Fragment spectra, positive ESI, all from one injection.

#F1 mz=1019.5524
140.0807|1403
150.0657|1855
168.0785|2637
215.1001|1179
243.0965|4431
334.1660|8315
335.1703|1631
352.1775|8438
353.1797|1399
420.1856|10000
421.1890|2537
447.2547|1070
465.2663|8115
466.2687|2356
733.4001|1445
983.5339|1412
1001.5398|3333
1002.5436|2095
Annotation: Neutral losses: H2O to 1001.5398, 2 H2O to 983.5339. No confident formula. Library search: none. RT = 203 s

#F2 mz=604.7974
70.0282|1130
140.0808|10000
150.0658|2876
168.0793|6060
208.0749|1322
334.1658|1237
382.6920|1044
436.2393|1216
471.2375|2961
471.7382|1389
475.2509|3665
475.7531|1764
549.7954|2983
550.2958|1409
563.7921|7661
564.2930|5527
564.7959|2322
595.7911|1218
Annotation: Neutral losses: C5H7NO3 to 475.7531. No confident formula. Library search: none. RT = 206 s

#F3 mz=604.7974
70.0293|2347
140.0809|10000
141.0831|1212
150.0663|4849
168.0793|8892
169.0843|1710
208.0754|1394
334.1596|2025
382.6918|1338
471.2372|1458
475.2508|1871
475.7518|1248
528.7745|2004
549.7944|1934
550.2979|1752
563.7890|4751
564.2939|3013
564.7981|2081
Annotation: Neutral losses: C5H7NO3 to 475.7518. No confident formula. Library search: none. RT = 209 s

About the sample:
Organism: Cyanobacteria
Mass spectrometer: maXis
Method: C18 reversed phase, ESI, maXis Q-TOF
Dataset: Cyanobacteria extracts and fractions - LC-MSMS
